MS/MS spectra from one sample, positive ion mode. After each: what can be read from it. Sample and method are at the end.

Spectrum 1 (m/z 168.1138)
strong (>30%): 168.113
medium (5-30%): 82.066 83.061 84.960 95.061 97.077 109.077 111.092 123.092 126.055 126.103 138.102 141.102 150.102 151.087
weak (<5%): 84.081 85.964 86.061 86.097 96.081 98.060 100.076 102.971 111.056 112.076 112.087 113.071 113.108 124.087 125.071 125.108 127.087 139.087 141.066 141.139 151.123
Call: Ion formula probably C8H14N3O+. Retention 0.5 min.
Peak assignments: 82.066 C5H8N+ (loss of C3H6N2O); 83.061 C4H7N2+ (loss of C4H7NO); 84.081 C5H10N+ (loss of C3H4N2O); 86.061 C4H8NO+ (loss of C4H6N2); 86.097 C5H12N+ (loss of C3H2N2O); 95.061 C5H7N2+ (loss of C3H7NO); 96.081 C6H10N+ (loss of C2H4N2O); 97.077 C5H9N2+ (loss of C3H5NO); 98.060 C5H8NO+ (loss of C3H6N2); 100.076 C5H10NO+ (loss of C3H4N2); 109.077 C6H9N2+ (loss of C2H5NO); 111.056 C5H7N2O+ (loss of C3H7N); 111.092 C6H11N2+ (loss of C2H3NO); 112.076 C6H10NO+ (loss of C2H4N2); 112.087 C5H10N3+ (loss of C3H4O); 113.071 C5H9N2O+ (loss of C3H5N); 113.108 C6H13N2+ (loss of C2HNO); 124.087 C6H10N3+ (loss of C2H4O); 125.071 C6H9N2O+ (loss of C2H5N); 125.108 C7H13N2+ (loss of HNCO); 126.103 C6H12N3+ (loss of C2H2O); 127.087 C6H11N2O+ (loss of C2H3N); 138.102 C7H12N3+ (loss of CH2O); 139.087 C7H11N2O+ (loss of CH3N); 141.102 C7H13N2O+ (loss of HCN); 150.102 C8H12N3+ (loss of H2O); 151.087 C8H11N2O+ (loss of NH3); 168.113 precursor

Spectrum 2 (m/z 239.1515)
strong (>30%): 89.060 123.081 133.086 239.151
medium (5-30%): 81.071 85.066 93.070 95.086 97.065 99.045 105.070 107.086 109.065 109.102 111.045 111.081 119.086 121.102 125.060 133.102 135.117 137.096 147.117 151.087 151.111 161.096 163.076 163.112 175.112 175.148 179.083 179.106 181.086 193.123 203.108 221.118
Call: Fragments with one fitting formula: 163.112 C11H15O+, 151.087 C8H11N2O+, 147.117 C11H15+, 135.117 C10H15+, 119.086 C9H11+, 109.102 C8H13+, 107.086 C8H11+, 105.070 C8H9+, 95.086 C7H11+, 93.070 C7H9+, 89.060 C4H9O2+. Retention 0.5 min.

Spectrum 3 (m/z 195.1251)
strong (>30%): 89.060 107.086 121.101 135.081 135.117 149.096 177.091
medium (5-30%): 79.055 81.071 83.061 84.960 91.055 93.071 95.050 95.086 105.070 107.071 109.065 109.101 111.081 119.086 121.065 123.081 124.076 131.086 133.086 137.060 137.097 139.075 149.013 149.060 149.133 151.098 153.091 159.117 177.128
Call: Fragments with one fitting formula: 153.091 C9H13O2+, 151.098 C7H11N4+, 149.133 C11H17+, 149.096 C10H13O+, 137.097 C9H13O+, 135.117 C10H15+, 135.081 C9H11O+, 124.076 C7H10NO+, 121.065 C8H9O+, 119.086 C9H11+, 89.060 C4H9O2+, 83.061 C4H7N2+. Retention 0.5 min.

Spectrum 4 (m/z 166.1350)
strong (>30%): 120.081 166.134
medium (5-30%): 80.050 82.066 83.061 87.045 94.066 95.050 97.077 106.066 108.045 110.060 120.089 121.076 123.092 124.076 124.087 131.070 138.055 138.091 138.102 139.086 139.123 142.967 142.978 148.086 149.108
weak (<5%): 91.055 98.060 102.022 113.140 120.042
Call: Fragments with one fitting formula: 149.108 C9H13N2+, 139.123 C8H15N2+, 124.087 C6H10N3+, 121.076 C7H9N2+, 120.081 C8H10N+, 97.077 C5H9N2+, 95.050 C6H7O+, 94.066 C6H8N+, 91.055 C7H7+, 83.061 C4H7N2+, 82.066 C5H8N+. Retention 0.5 min.

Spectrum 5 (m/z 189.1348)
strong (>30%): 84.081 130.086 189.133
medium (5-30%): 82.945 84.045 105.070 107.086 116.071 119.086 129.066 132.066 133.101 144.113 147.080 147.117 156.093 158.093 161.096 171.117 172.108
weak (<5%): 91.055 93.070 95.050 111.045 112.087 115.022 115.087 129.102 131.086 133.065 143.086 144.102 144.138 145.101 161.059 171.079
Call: Ranked ion formulas (unconfirmed): C7H17N4O2+ 0.91. Top candidate: [M+H]+ of C7H16N4O2. If C7H17N4O2+: peaks explained: 172.108 C7H14N3O2+, 158.093 C6H12N3O2+, 144.113 C6H14N3O+, 130.086 C6H12NO2+, 129.102 C6H13N2O+, 129.066 C5H9N2O2+, 116.071 C5H10NO2+, 115.087 C5H11N2O+, 112.087 C5H10N3+, 84.081 C5H10N+, 84.045 C4H6NO+. Mass differences fit NH3 to 172.108. Retention 0.6 min.

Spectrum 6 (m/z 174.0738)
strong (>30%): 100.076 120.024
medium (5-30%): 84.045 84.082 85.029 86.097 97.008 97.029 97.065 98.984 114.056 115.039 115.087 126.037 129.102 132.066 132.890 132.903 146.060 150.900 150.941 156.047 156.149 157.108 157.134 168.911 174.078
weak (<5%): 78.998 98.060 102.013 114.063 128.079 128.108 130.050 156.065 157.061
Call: Fragments with one fitting formula: 132.066 C5H10NO3+. Retention 0.6 min.

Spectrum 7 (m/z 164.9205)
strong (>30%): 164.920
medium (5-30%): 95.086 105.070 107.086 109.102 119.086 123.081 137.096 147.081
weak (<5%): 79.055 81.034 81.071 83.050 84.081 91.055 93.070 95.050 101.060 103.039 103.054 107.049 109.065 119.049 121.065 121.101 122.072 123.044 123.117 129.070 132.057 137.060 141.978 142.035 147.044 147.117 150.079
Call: No annotation. Retention 0.6 min.

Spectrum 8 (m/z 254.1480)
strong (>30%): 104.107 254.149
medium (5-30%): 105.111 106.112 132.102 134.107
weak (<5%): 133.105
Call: Fragments with one fitting formula: 132.102 C6H14NO2+, 104.107 C5H14NO+. Retention 0.6 min.

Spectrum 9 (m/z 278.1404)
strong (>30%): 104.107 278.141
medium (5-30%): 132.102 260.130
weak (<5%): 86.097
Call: Fragments with one fitting formula: 132.102 C6H14NO2+, 104.107 C5H14NO+. Retention 0.6 min.

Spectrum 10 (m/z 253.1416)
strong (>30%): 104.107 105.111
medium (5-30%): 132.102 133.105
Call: Fragments with one fitting formula: 132.102 C6H14NO2+, 104.107 C5H14NO+. Retention 0.6 min.

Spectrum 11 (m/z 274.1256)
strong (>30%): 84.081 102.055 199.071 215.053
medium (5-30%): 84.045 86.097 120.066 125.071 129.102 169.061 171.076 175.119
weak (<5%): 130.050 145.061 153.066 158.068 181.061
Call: Ion formula probably C10H21NNaO6+. This ion alone may not settle the call. Retention 0.6 min.
Peak assignments: 84.045 C4H6NO+; 84.081 C5H10N+; 86.097 C5H12N+; 102.055 C4H8NO2+; 120.066 C4H10NO3+; 215.053 C7H12NaO6+ (loss of C3H9N)

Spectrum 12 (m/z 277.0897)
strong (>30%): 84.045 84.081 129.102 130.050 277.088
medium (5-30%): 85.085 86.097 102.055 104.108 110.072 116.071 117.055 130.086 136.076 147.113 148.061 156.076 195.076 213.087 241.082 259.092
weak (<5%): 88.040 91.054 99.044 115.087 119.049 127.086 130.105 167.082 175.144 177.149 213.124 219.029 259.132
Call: Fragments with one fitting formula: 148.061 C5H10NO4+, 130.086 C6H12NO2+, 130.050 C5H8NO3+, 129.102 C6H13N2O+, 117.055 C5H9O3+, 116.071 C5H10NO2+, 110.072 C5H8N3+, 102.055 C4H8NO2+, 86.097 C5H12N+, 84.081 C5H10N+, 84.045 C4H6NO+. Retention 0.6 min.

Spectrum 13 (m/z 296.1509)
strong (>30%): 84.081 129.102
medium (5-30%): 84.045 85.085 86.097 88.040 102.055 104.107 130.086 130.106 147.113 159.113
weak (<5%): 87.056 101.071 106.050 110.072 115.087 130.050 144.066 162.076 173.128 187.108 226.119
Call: Fragments with one fitting formula: 130.086 C6H12NO2+, 129.102 C6H13N2O+, 104.107 C5H14NO+, 102.055 C4H8NO2+, 88.040 C3H6NO2+, 86.097 C5H12N+, 84.081 C5H10N+, 84.045 C4H6NO+. Retention 0.6 min.

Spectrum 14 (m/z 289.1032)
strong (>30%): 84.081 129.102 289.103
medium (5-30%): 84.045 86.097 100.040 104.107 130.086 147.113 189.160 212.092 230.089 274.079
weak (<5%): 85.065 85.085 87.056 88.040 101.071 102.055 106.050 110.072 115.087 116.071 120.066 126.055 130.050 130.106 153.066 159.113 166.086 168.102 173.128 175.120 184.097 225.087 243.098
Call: Ranked ion formulas (unconfirmed): C11H17N2O7+ 0.79; C12H21N2O2S2+ 0.15. Top candidate: [M+H]+ of C11H16N2O7. If C11H17N2O7+: fragment formulas: 243.098 C10H15N2O5+, 225.087 C10H13N2O4+, 212.092 C10H14NO4+, 184.097 C9H14NO3+, 168.102 C9H14NO2+, 166.086 C9H12NO2+, 159.113 C7H15N2O2+, 153.066 C7H9N2O2+, 130.086 C6H12NO2+, 130.050 C5H8NO3+, 129.102 C6H13N2O+, 116.071 C5H10NO2+, 106.050 C3H8NO3+, 104.107 C5H14NO+, 102.055 C4H8NO2+, 100.040 C4H6NO2+, 88.040 C3H6NO2+, 87.056 C3H7N2O+, 86.097 C5H12N+, 85.065 C5H9O+, 84.081 C5H10N+, 84.045 C4H6NO+. Retention 0.6 min.

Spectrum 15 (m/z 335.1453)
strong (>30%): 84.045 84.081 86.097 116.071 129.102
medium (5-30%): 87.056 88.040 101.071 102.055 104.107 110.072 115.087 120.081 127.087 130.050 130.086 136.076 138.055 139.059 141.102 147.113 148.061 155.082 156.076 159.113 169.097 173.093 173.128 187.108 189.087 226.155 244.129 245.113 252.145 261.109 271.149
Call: Ion formula probably C13H23N2O8+. This ion alone may not settle the call. Retention 0.6 min.
Peak assignments: 84.045 C4H6NO+; 84.081 C5H10N+; 86.097 C5H12N+; 87.056 C3H7N2O+; 88.040 C3H6NO2+; 101.071 C4H9N2O+; 102.055 C4H8NO2+; 104.107 C5H14NO+; 115.087 C5H11N2O+; 116.071 C5H10NO2+; 120.081 C8H10N+; 127.087 C6H11N2O+; 129.102 C6H13N2O+; 130.050 C5H8NO3+; 130.086 C6H12NO2+; 136.076 C8H10NO+; 138.055 C7H8NO2+; 141.102 C7H13N2O+; 147.113 C6H15N2O2+; 148.061 C5H10NO4+; 155.082 C7H11N2O2+; 159.113 C7H15N2O2+; 169.097 C8H13N2O2+; 173.093 C7H13N2O3+; 173.128 C8H17N2O2+; 187.108 C8H15N2O3+; 189.087 C7H13N2O4+; 245.113 C10H17N2O5+ (loss of C3H6O3); 252.145 C10H22NO6+ (loss of C3HNO2); 261.109 C10H17N2O6+ (loss of C3H6O2)

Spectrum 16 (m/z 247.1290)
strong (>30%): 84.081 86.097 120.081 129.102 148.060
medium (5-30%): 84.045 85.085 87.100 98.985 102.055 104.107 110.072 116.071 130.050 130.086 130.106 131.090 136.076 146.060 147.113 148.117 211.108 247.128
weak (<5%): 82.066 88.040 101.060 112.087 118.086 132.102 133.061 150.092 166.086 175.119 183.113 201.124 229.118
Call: Ion C10H19N2O5+, likely [M+H]+ of C10H18N2O5; structure open. Likely class: Carboxylic acids and derivatives. Retention 0.7 min.
Peak assignments: 84.045 C4H6NO+; 84.081 C5H10N+; 86.097 C5H12N+; 88.040 C3H6NO2+; 102.055 C4H8NO2+; 104.107 C5H14NO+; 116.071 C5H10NO2+; 118.086 C5H12NO2+; 120.081 C8H10N+; 129.102 C6H13N2O+; 130.050 C5H8NO3+; 130.086 C6H12NO2+; 132.102 C6H14NO2+; 136.076 C8H10NO+; 146.060 C9H8NO+; 147.113 C6H15N2O2+; 148.060 C5H10NO4+ (loss of C5H9NO); 150.092 C9H12NO+ (loss of CH7NO4); 166.086 C9H12NO2+ (loss of CH7NO3); 201.124 C9H17N2O3+ (loss of CH2O2); 211.108 C10H15N2O3+ (loss of 2 H2O); 247.128 precursor

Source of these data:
Source given for the study: environmental samples
Mass spectrometer: Q Exactive
Setting: sea foam
Method: positive mode
Extract: PPL solid-phase extraction
Material: seawater dissolved organic matter
Dataset: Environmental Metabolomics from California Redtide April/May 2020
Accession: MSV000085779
